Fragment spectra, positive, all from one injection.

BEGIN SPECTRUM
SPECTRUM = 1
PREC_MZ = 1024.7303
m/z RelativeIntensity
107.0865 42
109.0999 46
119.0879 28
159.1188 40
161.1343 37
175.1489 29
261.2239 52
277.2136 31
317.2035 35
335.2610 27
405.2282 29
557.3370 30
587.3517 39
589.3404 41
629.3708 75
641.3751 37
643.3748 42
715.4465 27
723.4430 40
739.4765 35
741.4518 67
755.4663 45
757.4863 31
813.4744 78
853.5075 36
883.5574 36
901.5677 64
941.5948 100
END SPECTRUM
No confident formula. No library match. RT = 521 s

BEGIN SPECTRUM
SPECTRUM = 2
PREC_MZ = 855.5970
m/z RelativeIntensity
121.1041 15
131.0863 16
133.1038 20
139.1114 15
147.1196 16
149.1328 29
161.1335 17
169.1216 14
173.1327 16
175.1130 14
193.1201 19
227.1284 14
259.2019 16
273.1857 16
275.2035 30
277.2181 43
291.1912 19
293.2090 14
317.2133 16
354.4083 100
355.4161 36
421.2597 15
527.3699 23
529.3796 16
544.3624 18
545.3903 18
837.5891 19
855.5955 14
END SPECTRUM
Losses from the precursor: H2O to 837.5891. Low-mass fragments fit 173.1327 C13H17+, 149.1328 C11H17+. No confident formula. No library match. RT = 521 s

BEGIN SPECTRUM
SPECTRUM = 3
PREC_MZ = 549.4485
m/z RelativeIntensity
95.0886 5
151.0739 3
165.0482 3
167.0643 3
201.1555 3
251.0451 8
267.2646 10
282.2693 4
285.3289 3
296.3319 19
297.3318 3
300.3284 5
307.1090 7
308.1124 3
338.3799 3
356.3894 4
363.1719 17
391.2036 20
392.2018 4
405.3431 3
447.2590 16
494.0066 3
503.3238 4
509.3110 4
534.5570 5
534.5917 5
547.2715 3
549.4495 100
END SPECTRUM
Ion formula C32H62NaO5+; adduct and structure open. This ion alone may not settle the call. RT = 522 s

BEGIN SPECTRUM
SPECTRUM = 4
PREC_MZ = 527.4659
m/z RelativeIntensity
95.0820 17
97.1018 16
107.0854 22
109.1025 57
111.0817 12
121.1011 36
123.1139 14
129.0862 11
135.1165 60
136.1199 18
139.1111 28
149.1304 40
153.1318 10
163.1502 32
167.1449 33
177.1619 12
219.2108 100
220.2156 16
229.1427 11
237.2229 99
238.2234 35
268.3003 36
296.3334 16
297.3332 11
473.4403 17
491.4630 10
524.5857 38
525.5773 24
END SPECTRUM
Low-mass fragments fit 135.1165 C10H15+, 121.1011 C9H13+, 107.0854 C8H11+, 97.1018 C7H13+. No confident formula. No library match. RT = 523 s

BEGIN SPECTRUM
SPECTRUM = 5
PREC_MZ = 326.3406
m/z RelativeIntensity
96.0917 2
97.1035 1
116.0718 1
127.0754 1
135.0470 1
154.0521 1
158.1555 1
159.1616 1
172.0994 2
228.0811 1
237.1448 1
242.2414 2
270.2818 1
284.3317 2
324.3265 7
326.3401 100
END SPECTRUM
Losses from the precursor: C2H2O to 284.3317. Ranked ion formulas (unconfirmed): C21H44NO+ 0.12. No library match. RT = 529 s

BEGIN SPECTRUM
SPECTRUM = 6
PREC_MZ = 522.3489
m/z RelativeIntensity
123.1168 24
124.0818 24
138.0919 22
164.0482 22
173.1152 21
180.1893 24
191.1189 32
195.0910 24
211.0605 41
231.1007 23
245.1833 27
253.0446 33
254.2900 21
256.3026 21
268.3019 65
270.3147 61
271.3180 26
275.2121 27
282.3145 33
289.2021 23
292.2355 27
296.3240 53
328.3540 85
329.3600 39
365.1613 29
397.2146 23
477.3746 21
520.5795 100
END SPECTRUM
Low-mass fragments fit 138.0919 C8H12NO+, 123.1168 C9H15+. No confident formula. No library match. RT = 533 s

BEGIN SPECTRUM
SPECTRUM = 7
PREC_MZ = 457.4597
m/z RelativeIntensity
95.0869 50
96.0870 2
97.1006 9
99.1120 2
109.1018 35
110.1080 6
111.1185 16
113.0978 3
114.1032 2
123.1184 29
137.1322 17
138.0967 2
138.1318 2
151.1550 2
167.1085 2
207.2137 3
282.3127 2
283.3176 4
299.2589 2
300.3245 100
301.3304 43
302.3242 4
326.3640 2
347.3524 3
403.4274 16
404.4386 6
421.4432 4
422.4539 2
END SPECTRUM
Ion formula probably C29H61O3+. A better scan would help confirm this. Much of the strong signal is not assigned to this ion. RT = 538 s

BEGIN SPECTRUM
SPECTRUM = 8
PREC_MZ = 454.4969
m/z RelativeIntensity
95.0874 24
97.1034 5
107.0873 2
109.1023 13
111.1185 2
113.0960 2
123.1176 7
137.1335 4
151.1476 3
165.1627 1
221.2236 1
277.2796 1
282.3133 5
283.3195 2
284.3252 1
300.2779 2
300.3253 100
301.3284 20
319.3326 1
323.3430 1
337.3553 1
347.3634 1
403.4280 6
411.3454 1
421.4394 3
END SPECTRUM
Ion formula probably C30H64NO+. RT = 539 s

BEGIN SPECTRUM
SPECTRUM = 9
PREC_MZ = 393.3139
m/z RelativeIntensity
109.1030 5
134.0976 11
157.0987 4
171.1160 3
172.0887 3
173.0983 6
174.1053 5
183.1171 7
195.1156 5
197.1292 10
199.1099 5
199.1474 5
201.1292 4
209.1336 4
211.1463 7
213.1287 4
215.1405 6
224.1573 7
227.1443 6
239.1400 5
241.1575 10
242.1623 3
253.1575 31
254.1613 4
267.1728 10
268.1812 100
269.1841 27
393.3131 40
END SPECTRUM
Ion formula probably C28H41O+. A better scan would help confirm this. RT = 540 s

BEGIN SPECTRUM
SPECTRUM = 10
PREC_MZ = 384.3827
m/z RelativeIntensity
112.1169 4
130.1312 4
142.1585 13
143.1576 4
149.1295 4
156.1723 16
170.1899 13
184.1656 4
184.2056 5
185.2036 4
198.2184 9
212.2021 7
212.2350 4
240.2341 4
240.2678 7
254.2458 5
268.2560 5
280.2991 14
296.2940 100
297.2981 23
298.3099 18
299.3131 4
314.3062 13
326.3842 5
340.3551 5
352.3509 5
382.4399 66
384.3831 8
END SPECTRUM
Ion formula C24H50NO2+; adduct and structure open. A better scan would help confirm this. RT = 541 s

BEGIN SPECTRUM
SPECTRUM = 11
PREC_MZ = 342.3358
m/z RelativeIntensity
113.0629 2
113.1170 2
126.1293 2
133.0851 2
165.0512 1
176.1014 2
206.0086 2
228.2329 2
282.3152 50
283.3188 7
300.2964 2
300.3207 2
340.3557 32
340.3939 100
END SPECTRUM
Losses from the precursor: C2H4O2 to 282.3152. Likely formula C21H43NO2 ([M+H]+, ion C21H44NO2+). Much of the strong signal is not assigned to this ion. RT = 542 s

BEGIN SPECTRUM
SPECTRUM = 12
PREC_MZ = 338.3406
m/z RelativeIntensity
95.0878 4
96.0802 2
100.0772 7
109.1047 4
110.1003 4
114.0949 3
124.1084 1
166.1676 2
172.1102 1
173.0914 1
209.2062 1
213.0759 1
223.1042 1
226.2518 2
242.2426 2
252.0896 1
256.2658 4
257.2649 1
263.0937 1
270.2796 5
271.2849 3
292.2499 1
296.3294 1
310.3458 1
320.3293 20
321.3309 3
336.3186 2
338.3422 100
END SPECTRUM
Losses from the precursor: C5H8 to 270.2796. Ion formula probably C22H44NO+. A better scan would help confirm this. RT = 544 s

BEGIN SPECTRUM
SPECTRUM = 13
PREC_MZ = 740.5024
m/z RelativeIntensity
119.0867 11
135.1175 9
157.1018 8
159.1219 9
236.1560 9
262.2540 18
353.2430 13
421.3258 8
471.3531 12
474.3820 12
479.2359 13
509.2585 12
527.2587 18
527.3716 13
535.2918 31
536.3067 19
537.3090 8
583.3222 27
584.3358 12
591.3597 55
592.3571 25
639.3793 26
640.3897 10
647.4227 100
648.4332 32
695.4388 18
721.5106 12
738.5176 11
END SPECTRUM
Low-mass fragments fit 157.1018 C12H13+, 135.1175 C10H15+. No confident formula. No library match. RT = 547 s

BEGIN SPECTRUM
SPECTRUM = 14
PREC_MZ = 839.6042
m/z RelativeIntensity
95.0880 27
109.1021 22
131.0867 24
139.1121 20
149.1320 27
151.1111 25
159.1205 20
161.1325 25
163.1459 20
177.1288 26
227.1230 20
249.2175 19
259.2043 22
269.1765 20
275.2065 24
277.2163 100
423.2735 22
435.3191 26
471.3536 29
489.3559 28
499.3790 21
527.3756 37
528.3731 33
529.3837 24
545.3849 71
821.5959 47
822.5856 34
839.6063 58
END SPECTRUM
Losses from the precursor: H2O to 821.5959. Low-mass fragments fit 161.1325 C12H17+, 139.1121 C9H15O+. No confident formula. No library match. RT = 548 s

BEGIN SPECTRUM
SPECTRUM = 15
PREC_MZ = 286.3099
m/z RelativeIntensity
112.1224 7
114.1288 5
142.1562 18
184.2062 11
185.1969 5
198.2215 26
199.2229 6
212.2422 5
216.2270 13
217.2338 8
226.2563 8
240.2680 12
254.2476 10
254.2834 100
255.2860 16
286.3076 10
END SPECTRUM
Losses from the precursor: CH4O to 254.2834, C2H6O to 240.2680. Ion formula probably C18H40NO+. A better scan would help confirm this. RT = 548 s

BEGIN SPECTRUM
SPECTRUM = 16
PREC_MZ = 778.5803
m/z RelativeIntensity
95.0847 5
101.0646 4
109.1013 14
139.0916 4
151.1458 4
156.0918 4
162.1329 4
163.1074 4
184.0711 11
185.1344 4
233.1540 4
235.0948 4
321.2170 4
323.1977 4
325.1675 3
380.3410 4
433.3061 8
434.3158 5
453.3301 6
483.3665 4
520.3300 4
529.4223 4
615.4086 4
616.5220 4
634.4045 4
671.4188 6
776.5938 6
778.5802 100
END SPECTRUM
Low-mass fragments fit 163.1074 C6H15N2O3+, 109.1013 C8H13+. No confident formula. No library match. RT = 557 s

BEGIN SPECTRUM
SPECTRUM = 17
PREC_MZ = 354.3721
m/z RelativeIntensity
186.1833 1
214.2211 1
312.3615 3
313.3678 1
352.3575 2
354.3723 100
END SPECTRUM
Losses from the precursor: C2H2O to 312.3615. Ion formula probably C23H48NO+. RT = 559 s

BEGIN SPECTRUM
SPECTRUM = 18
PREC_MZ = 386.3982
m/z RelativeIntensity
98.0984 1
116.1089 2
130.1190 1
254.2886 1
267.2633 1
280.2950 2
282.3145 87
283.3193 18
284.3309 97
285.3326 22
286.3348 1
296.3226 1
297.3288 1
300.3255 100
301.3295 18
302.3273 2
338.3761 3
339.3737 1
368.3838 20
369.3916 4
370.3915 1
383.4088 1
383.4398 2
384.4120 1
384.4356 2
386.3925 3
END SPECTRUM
Likely formula C24H51NO2 ([M+H]+, ion C24H52NO2+). Estimated probability 0.72. RT = 560 s

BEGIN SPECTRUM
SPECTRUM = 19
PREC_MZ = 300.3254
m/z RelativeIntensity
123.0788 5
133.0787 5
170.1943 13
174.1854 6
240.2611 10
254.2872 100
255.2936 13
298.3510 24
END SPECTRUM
Ion formula probably C19H42NO+. May be an in-source fragment. Much of the strong signal is not assigned to this ion. RT = 565 s

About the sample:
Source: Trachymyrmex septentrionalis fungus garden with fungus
MS platform: maXis
Material: fungus garden
Extract: dichloromethane-methanol 2:1
Strain: JKS1884
Method: C18 reverse phase, ESI positive, maXis Q-TOF
Project: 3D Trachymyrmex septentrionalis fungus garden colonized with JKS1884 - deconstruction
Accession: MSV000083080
